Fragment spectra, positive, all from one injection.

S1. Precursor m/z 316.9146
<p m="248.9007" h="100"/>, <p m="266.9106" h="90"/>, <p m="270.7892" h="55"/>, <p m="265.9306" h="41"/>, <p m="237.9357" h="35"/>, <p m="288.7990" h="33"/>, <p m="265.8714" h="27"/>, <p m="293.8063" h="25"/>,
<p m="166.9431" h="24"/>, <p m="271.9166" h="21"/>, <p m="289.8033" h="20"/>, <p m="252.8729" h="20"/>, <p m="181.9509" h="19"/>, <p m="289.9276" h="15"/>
Likely inorganic or metal-containing ion. Confidence 0.80. RT 12.9 min.

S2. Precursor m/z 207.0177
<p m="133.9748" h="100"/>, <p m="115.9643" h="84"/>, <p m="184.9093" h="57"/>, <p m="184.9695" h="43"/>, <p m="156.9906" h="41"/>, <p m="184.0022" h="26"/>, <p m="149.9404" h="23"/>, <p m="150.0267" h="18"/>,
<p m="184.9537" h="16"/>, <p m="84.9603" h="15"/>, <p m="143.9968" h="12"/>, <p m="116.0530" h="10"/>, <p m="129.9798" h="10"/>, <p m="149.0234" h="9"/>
Likely inorganic or metal-containing ion. Confidence 0.80. RT 12.9 min.

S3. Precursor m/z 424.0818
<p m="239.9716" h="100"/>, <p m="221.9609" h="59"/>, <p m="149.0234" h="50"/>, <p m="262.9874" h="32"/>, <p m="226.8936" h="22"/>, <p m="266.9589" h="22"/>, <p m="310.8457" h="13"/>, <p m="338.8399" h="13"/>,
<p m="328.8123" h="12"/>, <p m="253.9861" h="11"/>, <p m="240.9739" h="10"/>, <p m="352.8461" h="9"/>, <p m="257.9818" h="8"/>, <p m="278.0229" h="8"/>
Likely inorganic or metal-containing ion. Confidence 0.80. RT 12.9 min.

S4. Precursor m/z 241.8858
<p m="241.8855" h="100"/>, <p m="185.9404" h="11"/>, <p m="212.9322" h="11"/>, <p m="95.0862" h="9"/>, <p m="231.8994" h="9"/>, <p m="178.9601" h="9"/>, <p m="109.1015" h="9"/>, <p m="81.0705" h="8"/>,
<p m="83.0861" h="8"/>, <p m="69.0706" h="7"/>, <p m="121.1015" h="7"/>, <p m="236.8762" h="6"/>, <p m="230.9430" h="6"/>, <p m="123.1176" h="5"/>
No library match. No confident formula. RT 12.9 min.

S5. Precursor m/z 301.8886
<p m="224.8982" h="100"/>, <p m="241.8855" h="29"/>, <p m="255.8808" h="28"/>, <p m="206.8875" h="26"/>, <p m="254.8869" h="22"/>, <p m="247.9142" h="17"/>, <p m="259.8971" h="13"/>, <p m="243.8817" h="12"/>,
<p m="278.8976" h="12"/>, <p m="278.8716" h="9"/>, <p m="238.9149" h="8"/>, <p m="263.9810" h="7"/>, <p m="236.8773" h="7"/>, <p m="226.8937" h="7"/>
Likely inorganic or metal-containing ion. Confidence 0.80. RT 12.9 min.

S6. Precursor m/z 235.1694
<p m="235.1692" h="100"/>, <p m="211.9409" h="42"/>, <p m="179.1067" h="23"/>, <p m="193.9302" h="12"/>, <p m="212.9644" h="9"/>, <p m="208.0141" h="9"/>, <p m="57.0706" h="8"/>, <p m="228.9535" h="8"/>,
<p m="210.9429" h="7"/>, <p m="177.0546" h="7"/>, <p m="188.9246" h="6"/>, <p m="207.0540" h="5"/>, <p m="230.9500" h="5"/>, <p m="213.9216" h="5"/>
Composition C15H23O2+; not identified further. This scan alone may not settle the call. RT 12.9 min.

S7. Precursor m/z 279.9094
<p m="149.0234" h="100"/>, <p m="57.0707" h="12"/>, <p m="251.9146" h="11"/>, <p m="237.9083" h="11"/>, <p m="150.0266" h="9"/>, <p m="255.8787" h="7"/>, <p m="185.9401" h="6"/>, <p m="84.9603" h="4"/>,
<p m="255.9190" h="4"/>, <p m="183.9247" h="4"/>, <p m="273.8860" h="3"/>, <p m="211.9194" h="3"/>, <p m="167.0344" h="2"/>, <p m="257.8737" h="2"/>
Likely inorganic or metal-containing ion. Confidence 0.80. RT 12.9 min.

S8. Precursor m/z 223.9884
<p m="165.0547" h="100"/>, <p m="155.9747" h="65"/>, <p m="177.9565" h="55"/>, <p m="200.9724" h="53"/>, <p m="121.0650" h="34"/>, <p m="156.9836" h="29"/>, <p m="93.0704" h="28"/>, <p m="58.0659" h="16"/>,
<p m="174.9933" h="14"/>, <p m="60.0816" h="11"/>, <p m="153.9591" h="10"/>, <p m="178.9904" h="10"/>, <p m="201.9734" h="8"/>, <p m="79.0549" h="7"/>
Likely inorganic or metal-containing ion. This scan alone may not settle the call. Confidence 0.78. RT 13.0 min.

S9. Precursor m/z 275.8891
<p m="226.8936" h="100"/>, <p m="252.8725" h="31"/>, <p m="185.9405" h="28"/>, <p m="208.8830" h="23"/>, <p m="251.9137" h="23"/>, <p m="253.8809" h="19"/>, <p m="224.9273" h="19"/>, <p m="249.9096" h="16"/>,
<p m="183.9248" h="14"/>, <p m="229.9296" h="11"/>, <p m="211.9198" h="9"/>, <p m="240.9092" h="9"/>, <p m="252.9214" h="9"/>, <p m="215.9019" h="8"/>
Likely inorganic or metal-containing ion. Confidence 0.80. RT 13.0 min.

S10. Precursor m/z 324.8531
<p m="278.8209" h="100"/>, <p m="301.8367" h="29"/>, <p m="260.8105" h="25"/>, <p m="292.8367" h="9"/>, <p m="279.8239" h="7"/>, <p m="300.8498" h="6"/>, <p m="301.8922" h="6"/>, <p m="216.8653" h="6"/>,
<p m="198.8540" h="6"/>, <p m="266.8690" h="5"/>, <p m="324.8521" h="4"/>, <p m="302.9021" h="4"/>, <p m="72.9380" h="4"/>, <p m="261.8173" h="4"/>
Likely inorganic or metal-containing ion. Confidence 0.80. RT 13.0 min.

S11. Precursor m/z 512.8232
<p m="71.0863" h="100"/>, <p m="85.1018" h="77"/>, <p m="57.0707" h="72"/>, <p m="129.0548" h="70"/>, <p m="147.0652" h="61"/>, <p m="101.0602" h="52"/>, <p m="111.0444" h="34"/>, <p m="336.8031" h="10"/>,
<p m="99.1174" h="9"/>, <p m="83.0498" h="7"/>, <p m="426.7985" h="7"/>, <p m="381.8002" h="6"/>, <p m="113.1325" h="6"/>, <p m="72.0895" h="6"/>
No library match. No confident formula. Low-mass fragments fit 129.0548 C6H9O3+, 113.1325 C8H17+, 111.0444 C6H7O2+, 101.0602 C5H9O2+, 99.1174 C7H15+, 85.1018 C6H13+, 83.0498 C5H7O+, 71.0863 C5H11+. RT 13.0 min.

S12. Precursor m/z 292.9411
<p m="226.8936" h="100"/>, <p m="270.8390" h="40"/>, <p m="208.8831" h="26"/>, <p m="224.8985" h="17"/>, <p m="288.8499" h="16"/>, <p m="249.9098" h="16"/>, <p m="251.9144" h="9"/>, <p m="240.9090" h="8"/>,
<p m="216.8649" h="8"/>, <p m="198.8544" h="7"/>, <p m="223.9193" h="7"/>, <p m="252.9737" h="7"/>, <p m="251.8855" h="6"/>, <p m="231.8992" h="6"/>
Likely inorganic or metal-containing ion. Confidence 0.80. RT 13.0 min.

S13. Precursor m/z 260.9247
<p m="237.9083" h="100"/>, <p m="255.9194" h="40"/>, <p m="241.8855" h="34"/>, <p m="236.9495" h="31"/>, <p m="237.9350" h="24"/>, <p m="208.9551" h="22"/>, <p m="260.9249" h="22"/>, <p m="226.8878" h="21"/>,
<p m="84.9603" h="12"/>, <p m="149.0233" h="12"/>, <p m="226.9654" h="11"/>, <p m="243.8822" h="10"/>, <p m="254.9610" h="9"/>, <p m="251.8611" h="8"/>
Likely inorganic or metal-containing ion. Confidence 0.80. RT 13.0 min.

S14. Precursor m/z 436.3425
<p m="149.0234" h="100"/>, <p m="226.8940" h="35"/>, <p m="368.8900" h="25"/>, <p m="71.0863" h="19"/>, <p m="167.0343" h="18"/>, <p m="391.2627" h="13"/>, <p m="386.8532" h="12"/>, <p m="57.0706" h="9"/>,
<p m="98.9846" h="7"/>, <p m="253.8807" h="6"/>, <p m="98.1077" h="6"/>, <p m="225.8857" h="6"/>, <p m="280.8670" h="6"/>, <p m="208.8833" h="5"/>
[M+NH4]+ of C26H42O4; a weak lead is Diisononyl phthalate, CC(C)CCCCCCOC(=O)c1ccccc1C(=O)OCCCCCCC(C)C or something close to it. Confidence 0.56. RT 13.0 min.
Candidates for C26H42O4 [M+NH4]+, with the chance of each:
- Diisononyl phthalate, CC(C)CCCCCCOC(=O)c1ccccc1C(=O)OCCCCCCC(C)C, p=0.36
- Dinonyl phthalate, CCCCCCCCCOC(=O)c1ccccc1C(=O)OCCCCCCCCC, p=0.07
- Octyl decyl phthalate, CCCCCCCCCCOC(=O)c1ccccc1C(=O)OCCCCCCCC, p=0.04
- 2-(11-methylheptadecoxycarbonyl)benzoic acid, CCCCCCC(C)CCCCCCCCCCOC(=O)c1ccccc1C(=O)O, p=0.03
- something else, p=0.50
Fragment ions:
- 167.0343 C8H7O4+
- 149.0234 C8H5O3+
- 71.0863 C5H11+
- 57.0706 C4H9+

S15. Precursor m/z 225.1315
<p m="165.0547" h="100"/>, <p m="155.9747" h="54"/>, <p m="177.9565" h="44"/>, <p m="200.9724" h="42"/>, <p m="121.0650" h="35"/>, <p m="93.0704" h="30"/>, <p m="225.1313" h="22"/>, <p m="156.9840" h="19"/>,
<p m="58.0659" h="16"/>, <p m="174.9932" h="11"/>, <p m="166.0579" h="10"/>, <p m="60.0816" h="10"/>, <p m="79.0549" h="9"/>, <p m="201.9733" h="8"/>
Ion formula probably C12H18NO3+. The selected precursor is its M+1 isotope peak. Confidence 0.75. RT 13.1 min.

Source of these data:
Organism or sample type: Mus musculus
Instrument: Q Exactive Plus
Run details: dose: 0; material: cells; treatment: untreated control; strain: Neuro-2a
Study: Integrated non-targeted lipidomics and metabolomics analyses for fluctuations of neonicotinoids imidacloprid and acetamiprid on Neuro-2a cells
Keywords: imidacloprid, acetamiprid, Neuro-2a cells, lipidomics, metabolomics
